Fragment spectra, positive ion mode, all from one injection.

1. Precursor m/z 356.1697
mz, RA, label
70.066, 9, C4H8N+
84.081, 5, C5H10N+
86.097, 49, C5H12N+
116.071, 6, C5H10NO2+
132.102, 43, C6H14NO2+
149.059, 5, C9H9O2+
155.070, 9, C8H11O3+
183.065, 84, C9H11O4+
194.104, 5, 
216.125, 7, 
225.075, 100, C11H13O5+
293.025, 4, 
Annotation: Ion formula probably C17H26NO7+. Confidence 0.70. RT = 7.1 min

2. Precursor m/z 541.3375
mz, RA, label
98.097, 5, C6H12N+
112.112, 17, C7H14N+
129.138, 36, C7H17N2+
151.075, 8, C9H11O2+
191.070, 57, C11H11O3+
247.143, 6, C14H19N2O2+
248.127, 17, C14H18NO3+
277.190, 7, C16H25N2O2+
319.201, 13, C18H27N2O3+
362.243, 10, C20H32N3O3+
377.254, 28, C20H33N4O3+
393.285, 9, C21H37N4O3+
524.311, 10, C30H42N3O5+ (NH3 lost)
541.337, 100, precursor
Annotation: C30H45N4O5+; most likely C30H44N4O5 as [M+H]+. No structure assigned. Confidence 0.89. RT = 7.1 min

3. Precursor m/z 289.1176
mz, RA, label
70.066, 12, C4H8N+
82.066, 15, C5H8N+
84.081, 28, C5H10N+
85.065, 13, C5H9O+
86.097, 12, C5H12N+
130.050, 23, C5H8NO3+
130.086, 25, C6H12NO2+
140.034, 12, C6H6NO3+
144.102, 30, 
200.128, 10, 
211.086, 20, C13H11N2O+ (C2H6O3 lost)
214.107, 26, 
271.107, 34, 
289.118, 100, precursor
Annotation: C15H17N2O4+; most likely C15H16N2O4 as [M+H]+. No structure assigned. Confidence 0.84. RT = 7.1 min.
Candidates for C15H16N2O4 [M+H]+, with the chance of each: Apaziquone, Cn1c(C=CCO)c(CO)c2c1C(=O)C=C(N1CC1)C2=O (34%) | not listed (66%)

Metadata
Organism: Mus musculus
Study design: Study of the effect of hyperoside (hyperin) on lipid metabolism in high-fat diet fed mice, using a multi-omics strategy including metabolomics, transcriptomics and gut flora analysis.
Treatment: high-fat diet
Dataset: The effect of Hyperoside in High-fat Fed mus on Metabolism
